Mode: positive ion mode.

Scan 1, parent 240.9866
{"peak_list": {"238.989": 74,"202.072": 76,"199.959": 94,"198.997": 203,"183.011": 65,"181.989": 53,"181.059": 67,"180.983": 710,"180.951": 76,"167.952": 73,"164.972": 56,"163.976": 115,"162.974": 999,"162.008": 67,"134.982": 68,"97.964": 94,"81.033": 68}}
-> Likely inorganic or metal-containing ion. (p = 0.80). Elutes at 62 s.

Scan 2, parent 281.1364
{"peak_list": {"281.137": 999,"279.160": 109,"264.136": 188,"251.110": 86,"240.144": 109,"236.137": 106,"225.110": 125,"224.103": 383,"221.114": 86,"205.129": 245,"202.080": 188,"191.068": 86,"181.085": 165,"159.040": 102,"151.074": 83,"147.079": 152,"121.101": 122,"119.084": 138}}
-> Ion formula probably C15H21O5+. A better scan would help confirm this. Elutes at 174 s.

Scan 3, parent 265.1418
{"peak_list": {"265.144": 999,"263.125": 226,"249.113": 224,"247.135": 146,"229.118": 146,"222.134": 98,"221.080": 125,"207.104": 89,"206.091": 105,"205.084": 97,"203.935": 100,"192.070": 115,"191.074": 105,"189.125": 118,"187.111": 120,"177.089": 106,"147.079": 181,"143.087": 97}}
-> Ion formula probably C15H21O4+. Elutes at 176 s.

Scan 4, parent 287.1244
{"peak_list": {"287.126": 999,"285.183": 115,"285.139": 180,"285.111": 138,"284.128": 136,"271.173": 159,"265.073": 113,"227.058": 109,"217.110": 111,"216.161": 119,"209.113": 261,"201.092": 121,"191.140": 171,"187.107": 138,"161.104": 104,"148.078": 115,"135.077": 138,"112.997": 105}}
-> Ion formula probably C15H20NaO4+. Another ion of the same compound would help confirm this. Some main peaks are unassigned, so the spectrum may be mixed. Elutes at 179 s.

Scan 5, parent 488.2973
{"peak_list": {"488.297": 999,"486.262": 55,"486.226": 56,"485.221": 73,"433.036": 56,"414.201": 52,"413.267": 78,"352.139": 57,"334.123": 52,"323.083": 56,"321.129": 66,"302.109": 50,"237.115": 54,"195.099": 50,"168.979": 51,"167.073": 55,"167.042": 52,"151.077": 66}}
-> Tentatively glycocholic acid, CC(CCC(=O)NCC(=O)O)C1CCC2C3C(O)CC4CC(O)CCC4(C)C3CC(O)C12C or a related isomer (C26H43NO6, [M+Na]+). A better scan would help confirm this. (p = 0.53). Elutes at 182 s.
Peak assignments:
488.297 = C26H43NNaO6+ (precursor)
413.267 = C24H38NaO4+ loss of C2H5NO2
334.123 = C15H21NNaO6+ loss of C11H22
321.129 = C15H22NaO6+ loss of C11H21N
151.077 = C9H11O2+

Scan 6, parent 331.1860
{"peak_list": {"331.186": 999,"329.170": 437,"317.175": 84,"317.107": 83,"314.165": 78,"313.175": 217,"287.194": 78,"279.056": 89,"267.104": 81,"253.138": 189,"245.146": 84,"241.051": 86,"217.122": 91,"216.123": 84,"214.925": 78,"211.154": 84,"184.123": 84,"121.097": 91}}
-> Ion formula probably C18H28NaO4+. A better scan would help confirm this. Elutes at 210 s.

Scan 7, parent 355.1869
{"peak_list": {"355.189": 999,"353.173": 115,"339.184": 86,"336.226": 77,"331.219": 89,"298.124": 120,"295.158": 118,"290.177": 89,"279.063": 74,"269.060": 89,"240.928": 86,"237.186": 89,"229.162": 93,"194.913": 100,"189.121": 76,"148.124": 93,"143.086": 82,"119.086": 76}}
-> Ion formula probably C20H28NaO4+. A better scan would help confirm this. Elutes at 223 s.

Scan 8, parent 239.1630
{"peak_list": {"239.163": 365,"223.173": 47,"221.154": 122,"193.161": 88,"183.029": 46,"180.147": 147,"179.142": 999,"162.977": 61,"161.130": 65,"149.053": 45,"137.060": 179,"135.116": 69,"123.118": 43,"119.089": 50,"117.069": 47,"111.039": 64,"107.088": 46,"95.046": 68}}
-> Ion formula probably C14H23O3+. (p = 0.63). Elutes at 224 s.
Peak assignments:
239.163 = C14H23O3+ (precursor)
221.154 = C14H21O2+ loss of H2O
193.161 = C13H21O+ loss of CH2O2
179.142 = C12H19O+ loss of C2H4O2
137.060 = C8H9O2+ loss of C6H14O
135.116 = C10H15+ loss of C4H8O3
123.118 = C9H15+ loss of C5H8O3
117.069 = C9H9+ loss of C5H14O3

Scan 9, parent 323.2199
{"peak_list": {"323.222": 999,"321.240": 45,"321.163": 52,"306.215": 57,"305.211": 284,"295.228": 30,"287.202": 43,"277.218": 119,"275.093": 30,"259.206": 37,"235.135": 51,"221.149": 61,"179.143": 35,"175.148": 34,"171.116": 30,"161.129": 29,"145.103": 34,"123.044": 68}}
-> Ion formula probably C19H31O4+. (p = 0.81). Elutes at 232 s.
Peak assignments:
323.222 = C19H31O4+ (precursor)
305.211 = C19H29O3+ loss of H2O
295.228 = C18H31O3+ loss of CO
287.202 = C19H27O2+ loss of 2 H2O
277.218 = C18H29O2+ loss of CH2O2
259.206 = C18H27O+ loss of CH2O2 + H2O
235.135 = C14H19O3+ loss of C5H12O
179.143 = C12H19O+ loss of C7H12O3
175.148 = C13H19+ loss of C6H12O4
171.116 = C13H15+ loss of C6H16O4
123.044 = C7H7O2+

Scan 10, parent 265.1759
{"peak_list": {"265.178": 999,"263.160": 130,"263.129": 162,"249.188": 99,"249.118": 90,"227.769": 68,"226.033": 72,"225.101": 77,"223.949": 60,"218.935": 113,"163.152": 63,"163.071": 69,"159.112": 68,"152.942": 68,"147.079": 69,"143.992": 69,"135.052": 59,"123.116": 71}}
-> Ion formula probably C14H26NaO3+. Another ion of the same compound would help confirm this. Elutes at 277 s.

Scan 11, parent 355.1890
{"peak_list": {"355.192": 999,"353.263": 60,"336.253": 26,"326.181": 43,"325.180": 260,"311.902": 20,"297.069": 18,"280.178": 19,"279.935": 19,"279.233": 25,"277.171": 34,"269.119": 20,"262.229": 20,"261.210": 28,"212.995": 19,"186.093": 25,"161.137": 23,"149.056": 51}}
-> Ion formula probably C20H28NaO4+. (p = 0.50). Elutes at 297 s.
Peak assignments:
355.192 = C20H28NaO4+ (precursor)
325.180 = C19H26NaO3+ loss of CH2O
149.056 = C7H10NaO2+

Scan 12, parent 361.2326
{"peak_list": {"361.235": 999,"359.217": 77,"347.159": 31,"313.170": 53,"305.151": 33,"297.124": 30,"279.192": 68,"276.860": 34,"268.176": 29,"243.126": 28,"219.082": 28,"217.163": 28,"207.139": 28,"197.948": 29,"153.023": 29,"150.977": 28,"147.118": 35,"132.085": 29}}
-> Ion formula probably C20H34NaO4+. Another ion of the same compound would help confirm this. Elutes at 341 s.

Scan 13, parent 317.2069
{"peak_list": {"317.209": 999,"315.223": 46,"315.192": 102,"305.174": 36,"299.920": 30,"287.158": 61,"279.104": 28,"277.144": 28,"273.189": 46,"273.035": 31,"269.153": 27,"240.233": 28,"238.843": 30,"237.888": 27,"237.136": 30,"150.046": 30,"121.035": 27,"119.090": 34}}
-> Ion formula probably C18H30NaO3+. Another ion of the same compound would help confirm this. Elutes at 344 s.

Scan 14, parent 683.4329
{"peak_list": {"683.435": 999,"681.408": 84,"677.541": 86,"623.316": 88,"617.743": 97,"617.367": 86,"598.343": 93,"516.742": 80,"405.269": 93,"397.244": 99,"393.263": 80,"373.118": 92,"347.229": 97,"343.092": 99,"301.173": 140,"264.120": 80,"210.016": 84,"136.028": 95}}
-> Ion formula probably C35H64NaO11+. Another ion of the same compound would help confirm this. Elutes at 375 s.

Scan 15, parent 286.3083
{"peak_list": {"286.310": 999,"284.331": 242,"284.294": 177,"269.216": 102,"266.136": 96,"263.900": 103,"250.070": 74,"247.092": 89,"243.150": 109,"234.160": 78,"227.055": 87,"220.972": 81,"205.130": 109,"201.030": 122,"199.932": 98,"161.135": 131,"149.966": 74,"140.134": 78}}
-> Ion formula probably C18H40NO+. A better scan would help confirm this. Elutes at 376 s.

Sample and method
Species: Cyanobacteria
Acquired on: maXis
Preparation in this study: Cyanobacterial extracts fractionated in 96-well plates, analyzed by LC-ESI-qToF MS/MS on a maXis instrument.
Sample: method: LC-ESI-qToF MS/MS, maXis
Project: Cyanobacteria
Repository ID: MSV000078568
